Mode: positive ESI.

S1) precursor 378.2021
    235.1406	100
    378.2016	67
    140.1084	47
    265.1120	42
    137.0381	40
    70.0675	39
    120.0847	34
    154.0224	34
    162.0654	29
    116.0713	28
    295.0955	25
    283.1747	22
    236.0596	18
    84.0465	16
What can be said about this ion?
Fragments with one fitting formula: 116.0713 C5H10NO2+. Formula: undetermined. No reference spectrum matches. tR 10.0 min.

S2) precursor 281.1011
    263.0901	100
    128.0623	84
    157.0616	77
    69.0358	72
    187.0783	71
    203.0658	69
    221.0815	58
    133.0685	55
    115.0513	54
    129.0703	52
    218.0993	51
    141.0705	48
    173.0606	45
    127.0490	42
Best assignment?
Mass differences fit C2H4O2 to 221.0815. Fragments with one fitting formula: 141.0705 C11H9+, 129.0703 C10H9+. Formula: undetermined. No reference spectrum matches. tR 9.9 min.

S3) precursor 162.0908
    120.0809	100 C8H10N+ (C2H2O lost)
    103.0544	73 C8H7+ (C2H5NO lost)
    77.0400	55
    91.0554	24 C7H7+ (C3H5NO lost)
    51.0259	12
    93.0696	11 C7H9+ (C3H3NO lost)
    65.0412	9
    118.0661	6 C8H8N+ (C2H4O lost)
    103.0755	2
    55.0282	2
Which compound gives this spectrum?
C10H12NO+; most likely C10H11NO as [M+H]+. No structure assigned. tR 9.9 min.

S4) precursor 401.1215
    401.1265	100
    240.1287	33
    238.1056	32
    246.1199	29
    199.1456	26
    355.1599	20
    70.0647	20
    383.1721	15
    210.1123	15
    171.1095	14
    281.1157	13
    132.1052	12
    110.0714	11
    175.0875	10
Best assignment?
Fragments with one fitting formula: 70.0647 C4H8N+. Possible markers: 70.0647 (proline immonium). Formula: undetermined. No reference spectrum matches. tR 9.9 min.

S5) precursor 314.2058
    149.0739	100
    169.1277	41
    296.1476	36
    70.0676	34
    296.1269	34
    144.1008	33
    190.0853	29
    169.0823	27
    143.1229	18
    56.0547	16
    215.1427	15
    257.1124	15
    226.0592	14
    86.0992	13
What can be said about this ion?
The ion is C15H28N3O4+. A better scan would help confirm this. Some main peaks are unassigned, so the spectrum may be mixed. tR 10.0 min.

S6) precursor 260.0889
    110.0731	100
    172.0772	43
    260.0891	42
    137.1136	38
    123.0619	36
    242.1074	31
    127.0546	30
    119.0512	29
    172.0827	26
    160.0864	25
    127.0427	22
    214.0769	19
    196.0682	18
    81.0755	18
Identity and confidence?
Formula: undetermined. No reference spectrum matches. tR 9.8 min.

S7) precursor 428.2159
    219.1487	100 C13H19N2O+
    120.0811	98 C8H10N+
    152.1091	27
    340.1316	20
    72.0854	20
    247.1388	18
    165.0507	14 C4H9N2O5+
    103.0574	14
    318.1049	13
    308.1411	13
    228.1113	11 C10H16N2O4+•
    86.0938	10
    247.1537	9 C12H23O5+
    234.1196	8
Which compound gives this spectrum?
C23H30N3O5+; most likely C23H29N3O5 as [M+H]+. No structure assigned. tR 9.9 min.
Structure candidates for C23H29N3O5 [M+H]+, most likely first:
- Phe-Val-Tyr, CC(C)C(NC(=O)C(N)Cc1ccccc1)C(=O)NC(Cc1ccc(O)cc1)C(=O)O 0.29
- Val-Phe-Tyr, CC(C)C(N)C(=O)NC(Cc1ccccc1)C(=O)NC(Cc1ccc(O)cc1)C(=O)O 0.13
- Phe-Tyr-Val, CC(C)C(NC(=O)C(Cc1ccc(O)cc1)NC(=O)C(N)Cc1ccccc1)C(=O)O 0.04
- not listed 0.54

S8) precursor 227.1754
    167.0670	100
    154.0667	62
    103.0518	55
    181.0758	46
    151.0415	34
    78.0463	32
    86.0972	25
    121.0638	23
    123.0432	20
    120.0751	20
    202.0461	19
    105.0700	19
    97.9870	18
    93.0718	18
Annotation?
Fragments with one fitting formula: 105.0700 C8H9+, 86.0972 C5H12N+. Possible markers: 86.0972 (leucine or isoleucine immonium). Formula: undetermined. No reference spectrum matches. tR 9.9 min.

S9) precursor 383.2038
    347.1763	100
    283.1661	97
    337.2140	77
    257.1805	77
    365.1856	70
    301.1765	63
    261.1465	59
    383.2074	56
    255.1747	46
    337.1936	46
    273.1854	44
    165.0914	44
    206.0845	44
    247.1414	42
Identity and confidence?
Formula: undetermined. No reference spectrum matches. tR 9.9 min.

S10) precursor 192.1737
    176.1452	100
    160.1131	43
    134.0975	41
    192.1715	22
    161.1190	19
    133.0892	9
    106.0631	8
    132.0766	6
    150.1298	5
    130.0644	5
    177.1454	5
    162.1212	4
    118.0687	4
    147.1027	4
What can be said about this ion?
Formula: undetermined. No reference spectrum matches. tR 10.0 min.

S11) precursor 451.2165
    120.0793	100
    247.1262	88
    348.1942	62
    86.0986	60
    201.1275	57 C14H17O+
    143.1205	43
    128.0708	40 C6H10NO2+
    359.1284	34
    308.1536	31 C19H20N2O2+•
    263.0846	29
    433.2510	19
    421.1780	18
    177.0555	18 C10H9O3+
    70.0655	15 C4H8N+
Identity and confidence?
Tentative composition C21H31N4O7+. Another ion of the same compound would help confirm this. tR 10.0 min.

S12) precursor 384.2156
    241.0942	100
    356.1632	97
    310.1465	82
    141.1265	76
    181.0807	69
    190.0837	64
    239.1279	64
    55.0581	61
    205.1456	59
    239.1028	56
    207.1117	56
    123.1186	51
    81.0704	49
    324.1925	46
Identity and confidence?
Tentative composition C23H30NO4+. tR 10.0 min.

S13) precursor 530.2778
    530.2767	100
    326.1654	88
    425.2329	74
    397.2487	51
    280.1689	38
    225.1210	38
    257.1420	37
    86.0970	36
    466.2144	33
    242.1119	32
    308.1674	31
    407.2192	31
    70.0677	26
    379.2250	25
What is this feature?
Fragments with one fitting formula: 86.0970 C5H12N+. Possible markers: 86.0970 (leucine or isoleucine immonium). Formula: undetermined. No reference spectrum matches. tR 9.9 min.

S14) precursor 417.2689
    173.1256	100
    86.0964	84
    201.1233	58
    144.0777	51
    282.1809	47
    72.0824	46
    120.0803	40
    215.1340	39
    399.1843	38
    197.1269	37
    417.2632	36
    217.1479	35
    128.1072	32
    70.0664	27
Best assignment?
Fragments with one fitting formula: 120.0803 C8H10N+, 86.0964 C5H12N+. Possible markers: 120.0803 (phenylalanine immonium), 86.0964 (leucine or isoleucine immonium). Formula: undetermined. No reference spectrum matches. tR 9.9 min.

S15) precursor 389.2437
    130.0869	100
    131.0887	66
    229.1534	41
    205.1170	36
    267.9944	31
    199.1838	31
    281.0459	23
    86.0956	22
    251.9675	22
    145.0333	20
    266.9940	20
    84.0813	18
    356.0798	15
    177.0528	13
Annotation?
Fragments with one fitting formula: 130.0869 C6H12NO2+, 86.0956 C5H12N+, 84.0813 C5H10N+. Possible markers: 86.0956 (leucine or isoleucine immonium), 84.0813 (lysine or pipecolate immonium). Formula: undetermined. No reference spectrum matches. tR 9.9 min.

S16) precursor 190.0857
    120.0802	100 C8H10N+ (C3H2O2 lost)
    103.0558	53
    77.0412	27
    91.0528	20
    190.0873	10 C11H12NO2+ precursor
    70.0692	7
    116.0528	5
    89.0388	4 C7H5+
    160.0872	4
    93.0691	3
Identity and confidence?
C11H12NO2+; most likely C11H11NO2 as [M+H]+. No structure assigned. A better scan would help confirm this. tR 9.9 min.

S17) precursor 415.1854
    282.1814	100
    72.0824	83
    120.0807	72 C8H10N+
    86.0973	64 C5H12N+
    116.0688	49
    166.0872	49 C9H12NO2+
    201.1231	46 C9H17N2O3+
    208.0930	45
    183.1105	45
    215.1388	40 C10H19N2O3+
    162.0909	35 C10H12NO+
    300.1876	25
    173.1267	23
    70.0673	18
Best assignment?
The ion is C22H27N2O6+. Another ion of the same compound would help confirm this. tR 10.0 min.

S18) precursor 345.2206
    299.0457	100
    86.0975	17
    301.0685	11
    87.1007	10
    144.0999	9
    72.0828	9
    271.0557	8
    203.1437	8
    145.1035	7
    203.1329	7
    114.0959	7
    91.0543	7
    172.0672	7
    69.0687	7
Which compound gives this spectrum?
Fragments with one fitting formula: 91.0543 C7H7+, 86.0975 C5H12N+. Possible markers: 86.0975 (leucine or isoleucine immonium). Formula: undetermined. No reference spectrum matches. tR 10.1 min.

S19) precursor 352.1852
    70.0674	100
    144.1022	84 C7H14NO2+
    181.0979	64 C9H13N2O2+
    84.0451	27 C4H6NO+
    209.0938	23
    352.1810	23
    281.1441	5
    260.1416	5
    334.1783	5 C17H24N3O4+ (H2O lost)
    334.1564	4
    190.9993	4
    306.1604	3
    265.0348	3
    260.1005	3
What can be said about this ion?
C17H26N3O5+; most likely C17H25N3O5 as [M+H]+. No structure assigned. tR 9.8 min.
Structure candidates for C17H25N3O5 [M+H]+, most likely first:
- CCOC(=O)C1CCCN1C(=O)C1CCCN1C(=O)C1CCC(=O)N1 (in silico) 0.19
- not listed 0.81

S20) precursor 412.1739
    244.0974	100 C14H14NO3+
    412.1732	84 C23H26NO6+ precursor
    216.1022	12 C13H14NO2+
    352.1753	10
    188.1101	6
    326.1536	5
    216.0936	4
    214.0859	3
    320.1320	3
    201.0846	3
    198.0929	3
    234.1273	2
    394.1336	2
    209.0927	2
Identity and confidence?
Tentative composition C23H26NO6+. tR 9.8 min.

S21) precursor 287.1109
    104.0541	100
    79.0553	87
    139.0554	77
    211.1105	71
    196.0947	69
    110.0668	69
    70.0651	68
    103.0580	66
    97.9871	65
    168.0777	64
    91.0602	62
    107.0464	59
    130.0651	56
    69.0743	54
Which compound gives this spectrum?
Fragments with one fitting formula: 130.0651 C9H8N+, 79.0553 C6H7+, 70.0651 C4H8N+. Possible markers: 130.0651 (indole methylene), 70.0651 (proline immonium). Formula: undetermined. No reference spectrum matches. tR 9.9 min.

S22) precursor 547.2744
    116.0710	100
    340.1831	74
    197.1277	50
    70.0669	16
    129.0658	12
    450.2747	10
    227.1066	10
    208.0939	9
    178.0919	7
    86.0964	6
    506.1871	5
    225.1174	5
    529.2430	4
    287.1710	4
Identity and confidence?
Fragments with one fitting formula: 129.0658 C5H9N2O2+, 116.0710 C5H10NO2+, 86.0964 C5H12N+. Formula: undetermined. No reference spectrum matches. tR 10.0 min.

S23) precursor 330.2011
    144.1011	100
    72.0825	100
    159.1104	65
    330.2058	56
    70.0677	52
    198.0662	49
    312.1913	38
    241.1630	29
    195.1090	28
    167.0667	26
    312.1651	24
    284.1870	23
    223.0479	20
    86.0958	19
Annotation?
Tentative composition C15H28N3O5+. tR 9.8 min.

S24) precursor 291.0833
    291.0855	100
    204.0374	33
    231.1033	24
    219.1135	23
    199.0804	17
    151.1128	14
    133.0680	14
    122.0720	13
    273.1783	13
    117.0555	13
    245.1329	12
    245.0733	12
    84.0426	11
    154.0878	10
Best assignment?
The ion is C13H16NaO6+. Another ion of the same compound would help confirm this. tR 10.0 min.

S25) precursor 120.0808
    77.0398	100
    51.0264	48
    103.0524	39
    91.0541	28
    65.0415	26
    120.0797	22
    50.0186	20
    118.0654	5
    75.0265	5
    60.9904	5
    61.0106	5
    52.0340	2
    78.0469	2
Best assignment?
The ion is C8H10N+. May be an in-source fragment. tR 10.0 min.

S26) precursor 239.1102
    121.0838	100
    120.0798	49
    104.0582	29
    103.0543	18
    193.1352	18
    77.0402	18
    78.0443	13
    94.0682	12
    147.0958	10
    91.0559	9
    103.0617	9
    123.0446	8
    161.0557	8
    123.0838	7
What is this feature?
The ion is C12H16NO4+. What was isolated is the M+1 isotope of that ion. tR 9.8 min.

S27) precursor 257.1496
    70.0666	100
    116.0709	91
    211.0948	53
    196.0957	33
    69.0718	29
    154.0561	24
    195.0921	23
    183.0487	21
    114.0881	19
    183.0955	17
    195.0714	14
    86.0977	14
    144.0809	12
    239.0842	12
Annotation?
C12H21N2O4+; most likely C12H20N2O4 as [M+H]+. No structure assigned. tR 9.9 min.

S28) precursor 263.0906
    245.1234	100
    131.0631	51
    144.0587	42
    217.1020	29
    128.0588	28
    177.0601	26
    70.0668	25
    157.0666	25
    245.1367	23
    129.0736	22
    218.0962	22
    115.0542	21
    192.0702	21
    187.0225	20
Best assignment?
Fragments with one fitting formula: 115.0542 C9H7+. Formula: undetermined. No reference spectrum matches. tR 9.9 min.

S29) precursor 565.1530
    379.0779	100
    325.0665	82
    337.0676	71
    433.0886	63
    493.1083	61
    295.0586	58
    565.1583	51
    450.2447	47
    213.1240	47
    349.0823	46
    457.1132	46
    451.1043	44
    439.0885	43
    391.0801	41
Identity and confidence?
The ion is C26H29O14+. A better scan would help confirm this. tR 9.9 min.

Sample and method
Source given for the study: vinegar
Acquired on: Agilent 5977B,  TripleTOF5600
Material: commercial vinegar
Data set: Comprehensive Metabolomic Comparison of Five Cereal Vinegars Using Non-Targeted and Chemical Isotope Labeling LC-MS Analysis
